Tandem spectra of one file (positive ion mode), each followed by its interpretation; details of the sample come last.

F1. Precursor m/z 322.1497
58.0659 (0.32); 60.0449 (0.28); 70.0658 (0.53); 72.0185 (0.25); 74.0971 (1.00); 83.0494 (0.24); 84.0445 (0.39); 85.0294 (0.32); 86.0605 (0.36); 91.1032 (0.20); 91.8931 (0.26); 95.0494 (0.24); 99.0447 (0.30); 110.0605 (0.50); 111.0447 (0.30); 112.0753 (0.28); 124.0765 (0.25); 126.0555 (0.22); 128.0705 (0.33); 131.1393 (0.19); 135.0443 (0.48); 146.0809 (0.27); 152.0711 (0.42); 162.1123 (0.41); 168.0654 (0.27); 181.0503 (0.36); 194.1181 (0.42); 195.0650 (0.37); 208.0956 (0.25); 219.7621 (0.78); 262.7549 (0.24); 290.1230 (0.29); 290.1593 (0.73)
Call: Ion C13H24NO8+, likely [M+H]+ of C13H23NO8; structure open. Eluted at 1.0 min.
Fragment ions: 58.0659 = C3H8N+; 60.0449 = C2H6NO+; 70.0658 = C4H8N+; 74.0971 = C4H12N+; 83.0494 = C5H7O+; 84.0445 = C4H6NO+; 85.0294 = C4H5O2+; 86.0605 = C4H8NO+; 95.0494 = C6H7O+; 99.0447 = C5H7O2+; 110.0605 = C6H8NO+; 111.0447 = C6H7O2+; 112.0753 = C6H10NO+; 124.0765 = C7H10NO+ (C6H14O7 lost); 126.0555 = C6H8NO2+ (C7H16O6 lost); 128.0705 = C6H10NO2+ (C7H14O6 lost); 135.0443 = C8H7O2+ (C5H17NO6 lost); 146.0809 = C6H12NO3+ (C7H12O5 lost); 152.0711 = C8H10NO2+ (C5H14O6 lost); 162.1123 = C7H16NO3+ (C6H8O5 lost); 168.0654 = C8H10NO3+ (C5H14O5 lost); 194.1181 = C11H16NO2+ (C2H8O6 lost); 195.0650 = C10H11O4+ (C3H13NO4 lost)
Chance of each structure: CC1OC(O)C(O)C(O)C1NC1C=C(CO)C(O)C(O)C1O as [M+H]+ 0.20; COC1OC(C)C(NC(=O)C(CCO)OC(C)=O)C(O)C1O as [M+H]+ 0.11; Camiglibose, COC1OC(CN2CC(O)C(O)C(O)C2CO)C(O)C(O)C1O as [M+H-H2O]+ 0.09; COC1OC(C)C(NC(=O)C(O)CCOC(C)=O)C(O)C1O as [M+H]+ 0.07; other 0.53

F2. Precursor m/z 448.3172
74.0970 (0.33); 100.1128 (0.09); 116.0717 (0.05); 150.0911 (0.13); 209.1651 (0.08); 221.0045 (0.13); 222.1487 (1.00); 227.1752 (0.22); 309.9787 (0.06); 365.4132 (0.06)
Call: By mass alone: 100.1128 C6H14N+, 74.0970 C4H12N+. Eluted at 2.2 min.

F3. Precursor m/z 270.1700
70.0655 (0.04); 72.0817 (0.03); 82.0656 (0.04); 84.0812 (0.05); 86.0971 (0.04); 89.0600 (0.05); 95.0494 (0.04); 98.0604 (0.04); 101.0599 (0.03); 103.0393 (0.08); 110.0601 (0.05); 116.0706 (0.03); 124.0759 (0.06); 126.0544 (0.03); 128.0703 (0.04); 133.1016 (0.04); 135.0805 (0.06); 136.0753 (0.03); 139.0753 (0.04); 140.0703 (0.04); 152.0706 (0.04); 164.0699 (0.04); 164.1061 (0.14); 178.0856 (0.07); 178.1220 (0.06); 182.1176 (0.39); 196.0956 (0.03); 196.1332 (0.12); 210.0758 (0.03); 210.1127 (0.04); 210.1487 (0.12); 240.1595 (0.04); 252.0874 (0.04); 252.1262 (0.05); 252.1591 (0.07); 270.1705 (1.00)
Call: Ion C14H24NO4+, likely [M+H]+ of C14H23NO4; structure open. Eluted at 1.8 min.
Fragment ions: 70.0655 = C4H8N+; 72.0817 = C4H10N+ (C10H14O4 lost); 82.0656 = C5H8N+ (C9H16O4 lost); 84.0812 = C5H10N+ (C9H14O4 lost); 86.0971 = C5H12N+ (C9H12O4 lost); 95.0494 = C6H7O+ (C8H17NO3 lost); 98.0604 = C5H8NO+ (C9H16O3 lost); 101.0599 = C5H9O2+ (C9H15NO2 lost); 103.0393 = C4H7O3+ (C10H17NO lost); 110.0601 = C6H8NO+ (C8H16O3 lost); 116.0706 = C5H10NO2+ (C9H14O2 lost); 124.0759 = C7H10NO+ (C7H14O3 lost); 126.0544 = C6H8NO2+ (C8H16O2 lost); 128.0703 = C6H10NO2+ (C8H14O2 lost); 133.1016 = C10H13+ (C4H11NO4 lost); 135.0805 = C9H11O+ (C5H13NO3 lost); 136.0753 = C8H10NO+ (C6H14O3 lost); 139.0753 = C8H11O2+ (C6H13NO2 lost); 140.0703 = C7H10NO2+ (C7H14O2 lost); 152.0706 = C8H10NO2+ (C6H14O2 lost); 182.1176 = C10H16NO2+ (C4H8O2 lost); 196.1332 = C11H18NO2+ (C3H6O2 lost); 210.1127 = C11H16NO3+ (C3H8O lost); 210.1487 = C12H20NO2+ (C2H4O2 lost); 240.1595 = C13H22NO3+ (CH2O lost); 252.1591 = C14H22NO3+ (H2O lost); 270.1705 = C14H24NO4+ precursor

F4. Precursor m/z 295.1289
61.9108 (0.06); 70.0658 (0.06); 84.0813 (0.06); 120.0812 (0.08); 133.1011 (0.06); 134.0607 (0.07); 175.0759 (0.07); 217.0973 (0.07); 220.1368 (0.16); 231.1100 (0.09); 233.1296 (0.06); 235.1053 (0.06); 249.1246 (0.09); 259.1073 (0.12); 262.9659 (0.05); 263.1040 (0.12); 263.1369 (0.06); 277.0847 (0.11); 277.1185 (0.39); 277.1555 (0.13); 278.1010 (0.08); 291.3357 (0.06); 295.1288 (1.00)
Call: Ion C14H19N2O5+, likely [M+H]+ of C14H18N2O5; structure open. Eluted at 1.5 min.
Fragment ions: 70.0658 = C4H8N+; 84.0813 = C5H10N+; 120.0812 = C8H10N+ (C6H9NO5 lost); 133.1011 = C10H13+ (C4H6N2O5 lost); 134.0607 = C8H8NO+ (C6H11NO4 lost); 175.0759 = C11H11O2+ (C3H8N2O3 lost); 217.0973 = C12H13N2O2+ (C2H6O3 lost); 233.1296 = C13H17N2O2+ (CH2O3 lost); 249.1246 = C13H17N2O3+ (CH2O2 lost); 263.1040 = C13H15N2O4+ (CH4O lost); 277.1185 = C14H17N2O4+ (H2O lost); 295.1288 = C14H19N2O5+ precursor

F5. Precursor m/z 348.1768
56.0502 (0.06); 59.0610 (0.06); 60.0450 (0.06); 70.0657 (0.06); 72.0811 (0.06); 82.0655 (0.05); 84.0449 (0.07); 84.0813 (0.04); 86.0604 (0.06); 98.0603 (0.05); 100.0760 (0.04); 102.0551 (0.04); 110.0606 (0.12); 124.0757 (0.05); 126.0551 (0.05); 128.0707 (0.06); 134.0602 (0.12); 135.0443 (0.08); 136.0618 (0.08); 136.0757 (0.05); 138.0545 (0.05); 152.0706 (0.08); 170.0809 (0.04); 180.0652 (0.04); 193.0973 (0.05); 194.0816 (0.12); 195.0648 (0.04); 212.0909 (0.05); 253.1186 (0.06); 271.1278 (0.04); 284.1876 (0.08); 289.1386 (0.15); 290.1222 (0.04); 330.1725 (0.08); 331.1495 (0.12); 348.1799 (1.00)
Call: By mass alone: 152.0706 C8H10NO2+, 136.0757 C8H10NO+, 136.0618 C5H6N5+, 128.0707 C6H10NO2+, 126.0551 C6H8NO2+, 124.0757 C7H10NO+, 110.0606 C6H8NO+, 102.0551 C4H8NO2+, 100.0760 C5H10NO+, 98.0603 C5H8NO+, 86.0604 C4H8NO+, 84.0813 C5H10N+, 84.0449 C4H6NO+, 82.0655 C5H8N+, 72.0811 C4H10N+, 70.0657 C4H8N+, 60.0450 C2H6NO+, 59.0610 C2H7N2+. Possible markers: 136.0757 (tyrosine immonium), 136.0618 (protonated adenine), 84.0813 (lysine or pipecolate immonium). Eluted at 0.6 min.

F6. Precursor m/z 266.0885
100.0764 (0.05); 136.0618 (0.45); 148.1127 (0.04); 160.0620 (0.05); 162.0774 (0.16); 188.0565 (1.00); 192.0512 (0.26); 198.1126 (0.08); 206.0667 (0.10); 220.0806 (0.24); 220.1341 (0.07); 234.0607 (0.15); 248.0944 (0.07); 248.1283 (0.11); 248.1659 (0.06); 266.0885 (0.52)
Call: Ion C10H12N5O4+, likely [M+H]+ of C10H11N5O4; structure open. Eluted at 1.4 min.
Fragment ions: 160.0620 = C7H6N5+ (C3H6O4 lost); 188.0565 = C8H6N5O+ (C2H6O3 lost); 192.0512 = C7H6N5O2+ (C3H6O2 lost); 266.0885 = C10H12N5O4+ precursor

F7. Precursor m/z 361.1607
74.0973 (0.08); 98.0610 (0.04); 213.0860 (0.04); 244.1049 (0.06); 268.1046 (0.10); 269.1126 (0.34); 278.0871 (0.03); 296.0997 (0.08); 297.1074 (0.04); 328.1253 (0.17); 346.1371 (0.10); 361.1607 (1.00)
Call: Ion C15H25N2O8+, likely [M+H]+ of C15H24N2O8; structure open. Eluted at 0.7 min.

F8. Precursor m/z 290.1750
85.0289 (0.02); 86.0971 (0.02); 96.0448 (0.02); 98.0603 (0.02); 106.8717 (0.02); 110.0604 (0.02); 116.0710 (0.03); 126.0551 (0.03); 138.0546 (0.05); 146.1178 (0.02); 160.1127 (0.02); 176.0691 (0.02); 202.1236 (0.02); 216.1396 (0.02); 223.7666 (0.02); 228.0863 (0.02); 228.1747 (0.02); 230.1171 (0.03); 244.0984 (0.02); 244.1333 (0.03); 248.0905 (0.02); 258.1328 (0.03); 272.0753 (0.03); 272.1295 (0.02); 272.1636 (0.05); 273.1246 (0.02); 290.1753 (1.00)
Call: Best ion formula, uncertain: C17H24NO3+. Eluted at 2.1 min.
Fragment ions: 85.0289 = C4H5O2+; 86.0971 = C5H12N+; 96.0448 = C5H6NO+ (C12H18O2 lost); 98.0603 = C5H8NO+ (C12H16O2 lost); 110.0604 = C6H8NO+ (C11H16O2 lost); 116.0710 = C5H10NO2+ (C12H14O lost); 126.0551 = C6H8NO2+ (C11H16O lost); 138.0546 = C7H8NO2+ (C10H16O lost); 146.1178 = C7H16NO2+ (C10H8O lost); 160.1127 = C11H14N+ (C6H10O3 lost); 202.1236 = C13H16NO+ (C4H8O2 lost); 216.1396 = C14H18NO+ (C3H6O2 lost); 228.1747 = C16H22N+ (CH2O3 lost); 244.1333 = C15H18NO2+ (C2H6O lost); 290.1753 = C17H24NO3+ precursor

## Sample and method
Source given for the study: environmental samples
Instrument: Q Exactive HF
Preparation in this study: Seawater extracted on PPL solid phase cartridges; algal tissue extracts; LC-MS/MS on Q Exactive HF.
This injection: water position: Benthos; extract: PPL solid phase extraction; material: seawater dissolved organic matter; setting: kelp forest site 1
Study: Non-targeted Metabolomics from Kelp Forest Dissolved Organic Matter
